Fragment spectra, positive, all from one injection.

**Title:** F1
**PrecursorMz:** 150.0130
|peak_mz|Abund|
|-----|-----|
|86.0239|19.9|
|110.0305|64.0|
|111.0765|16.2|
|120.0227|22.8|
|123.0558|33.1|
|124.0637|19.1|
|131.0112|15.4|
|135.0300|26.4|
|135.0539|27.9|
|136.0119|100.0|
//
No confident match or formula. Elutes at 0.7 min.

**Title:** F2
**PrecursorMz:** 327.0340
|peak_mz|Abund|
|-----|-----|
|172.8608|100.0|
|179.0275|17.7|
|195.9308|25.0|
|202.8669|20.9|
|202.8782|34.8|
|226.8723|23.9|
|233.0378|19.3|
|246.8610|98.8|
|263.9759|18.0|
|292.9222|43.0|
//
Likely inorganic or metal-containing ion. Estimated probability 0.65. Elutes at 0.7 min.

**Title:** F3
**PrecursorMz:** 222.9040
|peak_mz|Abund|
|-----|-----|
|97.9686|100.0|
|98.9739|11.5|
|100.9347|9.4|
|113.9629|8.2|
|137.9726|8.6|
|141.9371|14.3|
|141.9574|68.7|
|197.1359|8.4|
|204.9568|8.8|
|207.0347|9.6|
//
Likely inorganic or metal-containing ion. Estimated probability 0.65. Elutes at 0.7 min.

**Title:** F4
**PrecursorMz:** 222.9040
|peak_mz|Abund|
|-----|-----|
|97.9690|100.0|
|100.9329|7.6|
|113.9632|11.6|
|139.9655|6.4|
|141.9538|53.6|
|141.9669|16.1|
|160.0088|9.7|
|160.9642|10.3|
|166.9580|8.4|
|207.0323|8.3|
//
Likely inorganic or metal-containing ion. This scan alone may not settle the call. Estimated probability 0.78. Elutes at 0.7 min.

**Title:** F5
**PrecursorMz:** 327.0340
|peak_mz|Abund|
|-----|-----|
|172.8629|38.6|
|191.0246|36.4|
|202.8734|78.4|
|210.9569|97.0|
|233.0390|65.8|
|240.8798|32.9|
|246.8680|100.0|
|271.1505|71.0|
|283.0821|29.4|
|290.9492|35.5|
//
Likely inorganic or metal-containing ion. Estimated probability 0.65. Elutes at 0.7 min.

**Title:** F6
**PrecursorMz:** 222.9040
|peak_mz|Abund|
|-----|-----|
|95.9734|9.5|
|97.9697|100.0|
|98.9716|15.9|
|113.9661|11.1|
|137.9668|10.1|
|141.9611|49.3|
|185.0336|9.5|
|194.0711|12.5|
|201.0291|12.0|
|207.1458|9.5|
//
Likely inorganic or metal-containing ion. This scan alone may not settle the call. Estimated probability 0.78. Elutes at 0.7 min.

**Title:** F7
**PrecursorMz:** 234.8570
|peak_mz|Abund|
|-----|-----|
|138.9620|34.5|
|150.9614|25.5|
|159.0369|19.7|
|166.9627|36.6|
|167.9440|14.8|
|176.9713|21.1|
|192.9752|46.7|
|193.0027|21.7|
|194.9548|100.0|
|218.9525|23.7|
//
Likely inorganic or metal-containing ion. Estimated probability 0.65. Elutes at 0.8 min.

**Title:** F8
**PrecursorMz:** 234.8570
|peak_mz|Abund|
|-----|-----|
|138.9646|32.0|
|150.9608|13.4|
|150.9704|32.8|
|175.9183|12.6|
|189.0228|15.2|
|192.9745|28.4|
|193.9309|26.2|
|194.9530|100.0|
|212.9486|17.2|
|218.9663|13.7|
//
Likely inorganic or metal-containing ion. Estimated probability 0.65. Elutes at 0.8 min.

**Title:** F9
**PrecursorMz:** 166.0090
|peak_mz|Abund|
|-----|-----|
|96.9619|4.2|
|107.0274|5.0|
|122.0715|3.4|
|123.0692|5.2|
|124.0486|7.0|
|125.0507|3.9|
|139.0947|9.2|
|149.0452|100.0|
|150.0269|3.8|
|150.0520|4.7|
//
Likely siloxane background ion. Estimated probability 0.95. Elutes at 0.8 min.

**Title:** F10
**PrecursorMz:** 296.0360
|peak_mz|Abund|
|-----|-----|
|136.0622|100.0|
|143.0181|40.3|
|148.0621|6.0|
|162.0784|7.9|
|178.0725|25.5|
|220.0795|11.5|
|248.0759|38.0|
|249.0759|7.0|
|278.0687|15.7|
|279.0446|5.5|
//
No confident match or formula. Elutes at 0.8 min.

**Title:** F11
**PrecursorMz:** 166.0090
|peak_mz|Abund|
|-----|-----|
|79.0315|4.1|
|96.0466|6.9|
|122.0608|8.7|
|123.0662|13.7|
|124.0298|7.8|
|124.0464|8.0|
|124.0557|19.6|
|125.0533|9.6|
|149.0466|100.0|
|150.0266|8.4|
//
Likely siloxane background ion. Estimated probability 0.95. Elutes at 0.8 min.

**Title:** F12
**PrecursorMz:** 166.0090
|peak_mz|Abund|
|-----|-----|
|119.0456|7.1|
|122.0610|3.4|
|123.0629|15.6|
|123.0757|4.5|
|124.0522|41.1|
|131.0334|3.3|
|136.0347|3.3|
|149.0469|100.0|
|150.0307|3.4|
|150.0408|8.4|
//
Likely siloxane background ion. Estimated probability 0.95. Elutes at 0.8 min.

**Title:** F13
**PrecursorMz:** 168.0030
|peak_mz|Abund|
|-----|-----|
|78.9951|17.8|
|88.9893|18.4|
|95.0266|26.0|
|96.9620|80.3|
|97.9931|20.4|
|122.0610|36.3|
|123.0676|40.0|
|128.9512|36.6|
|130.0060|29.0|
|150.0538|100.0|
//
No annotation. Elutes at 0.8 min.

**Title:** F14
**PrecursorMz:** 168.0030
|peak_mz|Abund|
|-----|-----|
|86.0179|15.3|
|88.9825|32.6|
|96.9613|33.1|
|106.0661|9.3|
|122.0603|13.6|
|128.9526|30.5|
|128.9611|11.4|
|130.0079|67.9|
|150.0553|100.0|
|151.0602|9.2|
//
No confident match or formula. Elutes at 0.8 min.

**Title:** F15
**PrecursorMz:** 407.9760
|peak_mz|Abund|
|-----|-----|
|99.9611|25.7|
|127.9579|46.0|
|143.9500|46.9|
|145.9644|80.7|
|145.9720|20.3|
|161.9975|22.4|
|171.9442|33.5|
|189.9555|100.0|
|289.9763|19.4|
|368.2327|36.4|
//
Likely inorganic or metal-containing ion. Estimated probability 0.65. Elutes at 0.9 min.

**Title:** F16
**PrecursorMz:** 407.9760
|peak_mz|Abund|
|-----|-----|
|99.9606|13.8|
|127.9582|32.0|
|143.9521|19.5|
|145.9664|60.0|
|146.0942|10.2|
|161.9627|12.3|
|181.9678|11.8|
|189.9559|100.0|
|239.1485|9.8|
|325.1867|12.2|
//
Likely inorganic or metal-containing ion. Estimated probability 0.65. Elutes at 0.9 min.

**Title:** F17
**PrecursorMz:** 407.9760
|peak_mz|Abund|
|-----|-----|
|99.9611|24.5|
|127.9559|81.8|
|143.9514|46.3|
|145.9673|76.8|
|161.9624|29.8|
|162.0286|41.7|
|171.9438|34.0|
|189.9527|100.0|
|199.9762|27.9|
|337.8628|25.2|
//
Likely inorganic or metal-containing ion. Estimated probability 0.65. Elutes at 0.9 min.

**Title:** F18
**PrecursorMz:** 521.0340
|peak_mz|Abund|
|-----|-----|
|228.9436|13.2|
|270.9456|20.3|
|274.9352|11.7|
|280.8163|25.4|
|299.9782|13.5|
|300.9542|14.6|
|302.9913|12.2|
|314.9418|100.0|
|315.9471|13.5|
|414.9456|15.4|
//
Likely inorganic or metal-containing ion. Estimated probability 0.65. Elutes at 0.9 min.

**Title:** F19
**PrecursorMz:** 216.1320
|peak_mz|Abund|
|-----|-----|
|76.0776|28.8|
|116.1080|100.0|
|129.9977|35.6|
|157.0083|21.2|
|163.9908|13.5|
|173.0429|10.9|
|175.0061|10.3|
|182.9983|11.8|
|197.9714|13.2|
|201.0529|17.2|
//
By mass alone: 116.1080 C6H14NO+. Elutes at 0.9 min.

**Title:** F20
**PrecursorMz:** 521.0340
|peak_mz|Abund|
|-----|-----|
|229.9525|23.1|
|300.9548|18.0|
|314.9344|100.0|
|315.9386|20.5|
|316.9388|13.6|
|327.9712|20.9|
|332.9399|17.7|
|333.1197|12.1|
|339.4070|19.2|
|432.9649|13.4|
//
Likely inorganic or metal-containing ion. Estimated probability 0.65. Elutes at 0.9 min.

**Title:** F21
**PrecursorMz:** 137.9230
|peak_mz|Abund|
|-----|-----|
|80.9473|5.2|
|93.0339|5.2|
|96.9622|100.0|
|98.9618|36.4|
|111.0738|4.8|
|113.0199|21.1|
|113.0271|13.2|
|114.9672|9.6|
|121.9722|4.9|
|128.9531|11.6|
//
Likely inorganic or metal-containing ion. Estimated probability 0.65. Elutes at 1.0 min.

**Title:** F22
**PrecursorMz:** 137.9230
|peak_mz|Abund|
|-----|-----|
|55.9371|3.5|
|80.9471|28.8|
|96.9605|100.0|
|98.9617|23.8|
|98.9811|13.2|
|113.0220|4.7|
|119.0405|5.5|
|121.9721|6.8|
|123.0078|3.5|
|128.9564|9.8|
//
Likely inorganic or metal-containing ion. Estimated probability 0.80. Elutes at 1.0 min.

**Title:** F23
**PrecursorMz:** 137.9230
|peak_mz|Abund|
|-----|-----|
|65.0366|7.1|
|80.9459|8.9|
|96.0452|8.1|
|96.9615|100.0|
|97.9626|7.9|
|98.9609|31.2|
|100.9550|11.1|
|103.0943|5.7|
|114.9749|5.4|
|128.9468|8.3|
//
Likely inorganic or metal-containing ion. Estimated probability 0.80. Elutes at 1.0 min.

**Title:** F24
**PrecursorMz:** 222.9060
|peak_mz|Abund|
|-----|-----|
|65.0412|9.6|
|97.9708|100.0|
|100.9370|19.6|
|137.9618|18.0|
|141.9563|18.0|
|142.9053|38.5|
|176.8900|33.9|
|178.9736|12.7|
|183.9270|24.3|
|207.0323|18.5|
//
Likely inorganic or metal-containing ion. Estimated probability 0.65. Elutes at 1.2 min.

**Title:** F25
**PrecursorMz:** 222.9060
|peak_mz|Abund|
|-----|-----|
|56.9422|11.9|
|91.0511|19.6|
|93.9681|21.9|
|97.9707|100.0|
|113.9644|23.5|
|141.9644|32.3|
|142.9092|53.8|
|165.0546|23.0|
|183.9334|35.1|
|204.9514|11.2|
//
Likely inorganic or metal-containing ion. This scan alone may not settle the call. Estimated probability 0.78. Elutes at 1.2 min.

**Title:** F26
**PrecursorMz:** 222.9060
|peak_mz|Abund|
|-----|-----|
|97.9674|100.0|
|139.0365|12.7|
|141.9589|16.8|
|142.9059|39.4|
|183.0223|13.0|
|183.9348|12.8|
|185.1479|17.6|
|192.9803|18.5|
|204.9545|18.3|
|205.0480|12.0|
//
Likely inorganic or metal-containing ion. This scan alone may not settle the call. Estimated probability 0.78. Elutes at 1.2 min.

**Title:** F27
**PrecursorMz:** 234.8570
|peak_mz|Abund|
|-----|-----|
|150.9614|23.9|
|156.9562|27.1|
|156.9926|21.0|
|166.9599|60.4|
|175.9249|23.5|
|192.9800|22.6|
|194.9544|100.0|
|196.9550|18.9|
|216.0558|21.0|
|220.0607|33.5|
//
No confident match or formula. Elutes at 1.3 min.

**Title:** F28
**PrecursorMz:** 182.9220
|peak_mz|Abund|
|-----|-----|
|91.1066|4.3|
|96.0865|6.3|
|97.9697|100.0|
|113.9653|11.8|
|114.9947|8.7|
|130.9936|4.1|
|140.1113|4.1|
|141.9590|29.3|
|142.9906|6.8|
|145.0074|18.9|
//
Likely inorganic or metal-containing ion. Estimated probability 0.80. Elutes at 1.3 min.

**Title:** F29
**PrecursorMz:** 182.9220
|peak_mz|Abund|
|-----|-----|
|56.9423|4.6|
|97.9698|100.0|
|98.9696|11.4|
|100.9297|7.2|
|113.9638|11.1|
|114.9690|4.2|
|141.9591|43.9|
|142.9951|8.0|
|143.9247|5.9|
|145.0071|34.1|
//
Likely inorganic or metal-containing ion. Estimated probability 0.80. Elutes at 1.3 min.

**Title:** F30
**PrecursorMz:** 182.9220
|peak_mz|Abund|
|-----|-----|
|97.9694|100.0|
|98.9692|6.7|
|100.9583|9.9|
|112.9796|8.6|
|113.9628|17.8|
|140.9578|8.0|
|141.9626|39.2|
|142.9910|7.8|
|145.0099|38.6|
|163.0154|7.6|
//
Likely inorganic or metal-containing ion. Estimated probability 0.80. Elutes at 1.3 min.

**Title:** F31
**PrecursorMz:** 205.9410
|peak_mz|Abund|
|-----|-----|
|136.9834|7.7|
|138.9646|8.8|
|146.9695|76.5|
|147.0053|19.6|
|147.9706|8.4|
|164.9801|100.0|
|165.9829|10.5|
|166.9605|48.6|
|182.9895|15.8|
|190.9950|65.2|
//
Likely inorganic or metal-containing ion. Estimated probability 0.80. Elutes at 1.4 min.

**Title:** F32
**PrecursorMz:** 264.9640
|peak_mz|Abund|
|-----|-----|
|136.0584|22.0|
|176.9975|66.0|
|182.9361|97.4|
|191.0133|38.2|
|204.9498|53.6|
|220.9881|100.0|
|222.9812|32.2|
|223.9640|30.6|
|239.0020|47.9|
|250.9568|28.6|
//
Likely inorganic or metal-containing ion. Estimated probability 0.65. Elutes at 1.4 min.

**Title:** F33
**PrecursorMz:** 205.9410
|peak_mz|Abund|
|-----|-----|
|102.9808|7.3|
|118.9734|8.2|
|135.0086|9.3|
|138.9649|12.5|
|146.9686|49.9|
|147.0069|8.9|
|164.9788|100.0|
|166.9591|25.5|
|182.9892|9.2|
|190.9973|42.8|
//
Likely inorganic or metal-containing ion. Estimated probability 0.80. Elutes at 1.4 min.

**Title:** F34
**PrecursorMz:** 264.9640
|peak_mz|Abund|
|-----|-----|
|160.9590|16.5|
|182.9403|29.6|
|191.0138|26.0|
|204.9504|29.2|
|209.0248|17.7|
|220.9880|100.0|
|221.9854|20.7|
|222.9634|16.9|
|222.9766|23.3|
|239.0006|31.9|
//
Likely inorganic or metal-containing ion. Estimated probability 0.65. Elutes at 1.4 min.

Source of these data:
Species: Lecanicillium psalliotae
MS platform: Xevo TQ MS
Study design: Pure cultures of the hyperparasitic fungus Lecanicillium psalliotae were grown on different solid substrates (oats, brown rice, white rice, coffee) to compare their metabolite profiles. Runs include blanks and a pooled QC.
Run details: strain: H35; medium: oats
Data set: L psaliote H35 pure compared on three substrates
